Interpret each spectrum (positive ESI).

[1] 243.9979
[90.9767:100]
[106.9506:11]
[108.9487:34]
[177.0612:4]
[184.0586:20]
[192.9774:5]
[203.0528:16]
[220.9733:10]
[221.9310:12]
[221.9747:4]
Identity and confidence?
Likely inorganic or metal-containing ion. (p = 0.65). Retention time: 36 s.

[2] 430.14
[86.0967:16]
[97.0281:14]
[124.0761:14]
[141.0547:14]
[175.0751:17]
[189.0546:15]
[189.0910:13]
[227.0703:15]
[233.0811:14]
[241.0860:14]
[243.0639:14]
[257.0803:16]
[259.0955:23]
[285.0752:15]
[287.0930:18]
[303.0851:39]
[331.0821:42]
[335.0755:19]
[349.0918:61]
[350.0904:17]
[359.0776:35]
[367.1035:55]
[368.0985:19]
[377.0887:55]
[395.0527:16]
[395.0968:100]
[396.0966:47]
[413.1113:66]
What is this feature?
By mass alone: 124.0761 C7H10NO+, 86.0967 C5H12N+. Commonly read as 86.0967 (leucine or isoleucine immonium), though other structures fit. No formula scored well. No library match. Retention time: 65 s.

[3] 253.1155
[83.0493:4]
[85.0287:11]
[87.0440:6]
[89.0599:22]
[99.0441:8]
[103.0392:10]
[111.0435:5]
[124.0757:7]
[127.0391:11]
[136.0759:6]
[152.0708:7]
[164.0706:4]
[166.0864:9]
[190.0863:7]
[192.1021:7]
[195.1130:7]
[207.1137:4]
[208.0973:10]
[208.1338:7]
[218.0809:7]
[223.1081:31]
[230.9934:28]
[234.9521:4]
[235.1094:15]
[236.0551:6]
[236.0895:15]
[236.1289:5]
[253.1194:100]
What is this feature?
By mass alone: 103.0392 C4H7O3+, 89.0599 C4H9O2+, 87.0440 C4H7O2+, 85.0287 C4H5O2+. Commonly read as 89.0599 (polyethylene glycol unit), though other structures fit. No formula scored well. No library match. Retention time: 58 s.

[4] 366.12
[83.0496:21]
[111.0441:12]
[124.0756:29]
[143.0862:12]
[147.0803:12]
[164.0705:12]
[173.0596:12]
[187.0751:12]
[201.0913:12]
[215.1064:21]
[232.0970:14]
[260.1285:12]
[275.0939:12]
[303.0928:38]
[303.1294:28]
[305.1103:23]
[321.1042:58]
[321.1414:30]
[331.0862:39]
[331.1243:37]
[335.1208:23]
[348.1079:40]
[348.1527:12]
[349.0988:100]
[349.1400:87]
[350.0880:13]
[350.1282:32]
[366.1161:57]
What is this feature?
By mass alone: 143.0862 C11H11+, 83.0496 C5H7O+. No formula scored well. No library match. Retention time: 115 s.

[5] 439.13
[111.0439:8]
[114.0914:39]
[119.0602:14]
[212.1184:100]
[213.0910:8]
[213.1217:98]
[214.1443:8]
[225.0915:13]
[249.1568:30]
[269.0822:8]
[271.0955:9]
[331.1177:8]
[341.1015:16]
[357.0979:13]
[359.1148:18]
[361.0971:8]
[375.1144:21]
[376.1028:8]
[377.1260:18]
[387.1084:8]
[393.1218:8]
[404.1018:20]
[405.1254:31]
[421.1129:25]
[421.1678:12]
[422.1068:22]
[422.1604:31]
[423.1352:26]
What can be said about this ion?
By mass alone: 119.0602 C7H7N2+. No formula scored well. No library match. Retention time: 136 s.

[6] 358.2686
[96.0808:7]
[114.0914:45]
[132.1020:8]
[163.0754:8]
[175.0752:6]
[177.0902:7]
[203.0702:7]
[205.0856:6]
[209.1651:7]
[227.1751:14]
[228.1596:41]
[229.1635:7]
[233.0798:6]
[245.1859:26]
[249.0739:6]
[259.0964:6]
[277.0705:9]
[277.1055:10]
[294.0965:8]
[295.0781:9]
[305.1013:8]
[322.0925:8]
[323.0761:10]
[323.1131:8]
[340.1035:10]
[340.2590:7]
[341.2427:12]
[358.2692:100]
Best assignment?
By mass alone: 96.0808 C6H10N+. No formula scored well. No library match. Retention time: 41 s.

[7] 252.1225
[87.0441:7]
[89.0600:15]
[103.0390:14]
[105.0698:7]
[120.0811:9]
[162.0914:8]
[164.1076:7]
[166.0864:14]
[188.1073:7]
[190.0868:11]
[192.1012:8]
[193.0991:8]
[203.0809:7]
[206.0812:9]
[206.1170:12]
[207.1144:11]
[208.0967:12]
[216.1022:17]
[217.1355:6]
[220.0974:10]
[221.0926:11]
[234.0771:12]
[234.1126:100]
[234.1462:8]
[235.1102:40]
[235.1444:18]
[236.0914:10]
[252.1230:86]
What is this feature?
By mass alone: 164.1076 C10H14NO+, 120.0811 C8H10N+, 105.0698 C8H9+, 103.0390 C4H7O3+, 89.0600 C4H9O2+, 87.0441 C4H7O2+. No formula scored well. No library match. Retention time: 41 s.

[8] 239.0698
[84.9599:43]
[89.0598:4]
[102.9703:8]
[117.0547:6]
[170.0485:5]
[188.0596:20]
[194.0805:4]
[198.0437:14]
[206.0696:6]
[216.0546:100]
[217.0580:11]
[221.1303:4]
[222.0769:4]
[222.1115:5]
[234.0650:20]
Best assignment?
Probably not a sample metabolite as such: calcium adduct ion, CaC9H15N2O3+. (p = 0.63). Retention time: 158 s.

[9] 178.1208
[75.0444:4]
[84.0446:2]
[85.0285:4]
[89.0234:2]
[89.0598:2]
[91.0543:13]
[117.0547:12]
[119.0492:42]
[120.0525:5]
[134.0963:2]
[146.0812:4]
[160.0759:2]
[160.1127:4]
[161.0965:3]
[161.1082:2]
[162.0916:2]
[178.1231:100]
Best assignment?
By mass alone: 91.0543 C7H7+, 75.0444 C3H7O2+. Commonly read as 91.0543 (benzyl or tropylium), though other structures fit. No formula scored well. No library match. Retention time: 38 s.

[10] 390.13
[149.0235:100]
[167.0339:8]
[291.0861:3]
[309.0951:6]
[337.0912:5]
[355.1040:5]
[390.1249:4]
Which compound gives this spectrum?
No formula scored well. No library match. Retention time: 98 s.

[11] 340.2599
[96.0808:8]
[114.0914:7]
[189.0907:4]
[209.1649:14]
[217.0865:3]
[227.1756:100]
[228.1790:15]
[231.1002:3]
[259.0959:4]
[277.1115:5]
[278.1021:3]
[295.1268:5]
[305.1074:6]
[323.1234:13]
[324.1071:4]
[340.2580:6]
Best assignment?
By mass alone: 96.0808 C6H10N+. No formula scored well. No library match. Retention time: 149 s.

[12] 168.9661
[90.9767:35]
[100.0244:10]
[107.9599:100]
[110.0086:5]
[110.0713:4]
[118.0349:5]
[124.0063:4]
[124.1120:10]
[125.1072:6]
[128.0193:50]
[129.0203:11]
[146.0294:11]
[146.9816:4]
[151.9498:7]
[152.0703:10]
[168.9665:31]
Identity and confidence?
No formula scored well. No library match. Retention time: 37 s.

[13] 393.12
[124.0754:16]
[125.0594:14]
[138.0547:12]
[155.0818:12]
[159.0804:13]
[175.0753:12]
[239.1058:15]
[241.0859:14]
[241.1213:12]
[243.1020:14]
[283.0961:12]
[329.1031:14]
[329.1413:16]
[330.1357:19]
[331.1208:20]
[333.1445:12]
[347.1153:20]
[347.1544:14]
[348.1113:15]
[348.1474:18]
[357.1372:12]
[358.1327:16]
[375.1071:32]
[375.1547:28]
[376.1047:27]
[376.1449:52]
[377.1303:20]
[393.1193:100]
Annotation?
No formula scored well. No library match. Retention time: 187 s.

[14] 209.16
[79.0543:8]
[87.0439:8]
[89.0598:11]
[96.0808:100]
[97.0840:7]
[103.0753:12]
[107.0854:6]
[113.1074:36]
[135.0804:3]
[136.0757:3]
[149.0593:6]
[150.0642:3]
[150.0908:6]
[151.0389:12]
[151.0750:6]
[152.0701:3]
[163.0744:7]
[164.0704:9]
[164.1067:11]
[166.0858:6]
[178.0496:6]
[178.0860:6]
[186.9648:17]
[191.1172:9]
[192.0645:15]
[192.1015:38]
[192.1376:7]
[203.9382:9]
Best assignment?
No formula scored well. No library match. Retention time: 125 s.

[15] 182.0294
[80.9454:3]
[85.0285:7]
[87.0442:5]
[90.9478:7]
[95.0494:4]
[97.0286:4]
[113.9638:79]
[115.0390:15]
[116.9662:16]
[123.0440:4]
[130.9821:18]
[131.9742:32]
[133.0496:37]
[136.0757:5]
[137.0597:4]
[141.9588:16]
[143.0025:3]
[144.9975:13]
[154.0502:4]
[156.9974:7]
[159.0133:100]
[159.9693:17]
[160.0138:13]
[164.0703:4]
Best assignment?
By mass alone: 115.0390 C5H7O3+. No formula scored well. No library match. Retention time: 52 s.

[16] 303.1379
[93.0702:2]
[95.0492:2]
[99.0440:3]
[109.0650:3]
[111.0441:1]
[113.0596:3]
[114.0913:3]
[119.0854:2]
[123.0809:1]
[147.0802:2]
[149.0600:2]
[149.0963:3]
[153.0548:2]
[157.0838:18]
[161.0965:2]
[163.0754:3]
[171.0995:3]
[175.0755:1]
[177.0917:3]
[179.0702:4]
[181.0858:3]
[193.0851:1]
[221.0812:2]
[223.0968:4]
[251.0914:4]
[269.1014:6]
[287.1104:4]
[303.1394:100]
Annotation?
By mass alone: 123.0809 C8H11O+, 119.0854 C9H11+, 93.0702 C7H9+. No formula scored well. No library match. Retention time: 181 s.

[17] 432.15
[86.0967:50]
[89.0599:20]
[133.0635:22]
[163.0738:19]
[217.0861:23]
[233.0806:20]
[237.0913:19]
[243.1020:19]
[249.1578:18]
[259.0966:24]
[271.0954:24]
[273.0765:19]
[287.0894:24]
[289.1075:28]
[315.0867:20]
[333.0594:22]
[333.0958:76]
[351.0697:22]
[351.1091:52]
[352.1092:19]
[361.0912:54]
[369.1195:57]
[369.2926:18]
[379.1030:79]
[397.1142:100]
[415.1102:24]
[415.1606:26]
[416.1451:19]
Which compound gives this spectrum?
By mass alone: 89.0599 C4H9O2+, 86.0967 C5H12N+. Commonly read as 89.0599 (polyethylene glycol unit), 86.0967 (leucine or isoleucine immonium), though other structures fit. No formula scored well. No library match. Retention time: 123 s.

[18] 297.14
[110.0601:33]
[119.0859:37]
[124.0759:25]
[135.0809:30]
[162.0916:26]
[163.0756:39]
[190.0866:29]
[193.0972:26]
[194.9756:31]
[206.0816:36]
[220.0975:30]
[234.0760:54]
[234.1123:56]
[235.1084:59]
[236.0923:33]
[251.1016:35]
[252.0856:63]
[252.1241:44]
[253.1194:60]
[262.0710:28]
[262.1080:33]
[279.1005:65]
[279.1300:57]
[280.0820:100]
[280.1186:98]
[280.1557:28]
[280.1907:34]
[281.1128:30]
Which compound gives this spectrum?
By mass alone: 119.0859 C9H11+. No formula scored well. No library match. Retention time: 44 s.

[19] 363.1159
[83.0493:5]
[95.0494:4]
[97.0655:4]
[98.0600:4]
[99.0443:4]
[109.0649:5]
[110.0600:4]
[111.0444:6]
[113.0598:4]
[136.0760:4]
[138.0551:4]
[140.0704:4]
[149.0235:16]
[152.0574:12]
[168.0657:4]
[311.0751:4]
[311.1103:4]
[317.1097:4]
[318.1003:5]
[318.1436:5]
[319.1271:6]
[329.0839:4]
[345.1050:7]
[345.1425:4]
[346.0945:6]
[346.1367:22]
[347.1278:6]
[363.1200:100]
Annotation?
By mass alone: 111.0444 C6H7O2+, 99.0443 C5H7O2+, 97.0655 C6H9O+. No formula scored well. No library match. Retention time: 77 s.

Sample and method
Source given for the study: environmental samples
Acquired on: Q Exactive
Preparation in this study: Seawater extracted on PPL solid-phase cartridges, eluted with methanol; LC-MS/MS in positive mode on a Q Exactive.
This injection: method: positive mode; extract: PPL solid-phase extraction; material: seawater dissolved organic matter
Title: Marine DOM Hawaii K-Bay Survey
Repository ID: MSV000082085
